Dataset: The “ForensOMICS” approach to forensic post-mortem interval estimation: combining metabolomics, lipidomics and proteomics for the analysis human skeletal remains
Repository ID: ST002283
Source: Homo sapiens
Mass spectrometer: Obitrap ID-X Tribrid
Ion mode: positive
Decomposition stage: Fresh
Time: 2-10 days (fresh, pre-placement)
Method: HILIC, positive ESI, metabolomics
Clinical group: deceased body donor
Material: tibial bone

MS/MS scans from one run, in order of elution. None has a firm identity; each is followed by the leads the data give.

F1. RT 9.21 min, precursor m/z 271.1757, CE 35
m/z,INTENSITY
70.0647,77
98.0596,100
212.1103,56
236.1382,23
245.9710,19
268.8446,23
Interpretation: Likely formula C12H22N4O3 ([M+H]+, ion C12H23N4O3+). This scan alone may not settle the call.
Peak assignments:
- m/z 70.0647 C4H8N+
- m/z 98.0596 C5H8NO+
- m/z 236.1382 C12H18N3O2+ loss of H2O + NH3
Chance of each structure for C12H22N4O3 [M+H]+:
- NCCCCC(NC(=O)C1CCCN1C=O)C(N)=O (in silico) 0.14
- other 0.86

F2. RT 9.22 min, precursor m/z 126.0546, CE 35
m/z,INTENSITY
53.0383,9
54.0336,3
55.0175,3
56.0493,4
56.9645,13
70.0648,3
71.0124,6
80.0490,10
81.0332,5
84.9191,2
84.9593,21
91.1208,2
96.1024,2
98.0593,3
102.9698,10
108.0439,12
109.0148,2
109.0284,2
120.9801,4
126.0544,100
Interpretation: Ion formula C6H8NO2+; adduct and structure open. May be an in-source fragment.
Peak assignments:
- m/z 53.0383 C4H5+ loss of C2H3NO2
- m/z 54.0336 C3H4N+ loss of C3H4O2
- m/z 55.0175 C3H3O+ loss of C3H5NO
- m/z 56.0493 C3H6N+ loss of C3H2O2
- m/z 70.0648 C4H8N+ loss of C2O2
- m/z 71.0124 C3H3O2+ loss of C3H5N
- m/z 80.0490 C5H6N+ loss of CH2O2
- m/z 81.0332 C5H5O+ loss of CH3NO
- m/z 98.0593 C5H8NO+ loss of CO
- m/z 108.0439 C6H6NO+ loss of H2O
- m/z 109.0284 C6H5O2+ loss of NH3
- m/z 126.0544 C6H8NO2+ (precursor)

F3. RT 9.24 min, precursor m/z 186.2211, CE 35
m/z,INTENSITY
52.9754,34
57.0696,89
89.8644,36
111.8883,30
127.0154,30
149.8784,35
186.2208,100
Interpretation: Ion formula C12H28N+; adduct and structure open.
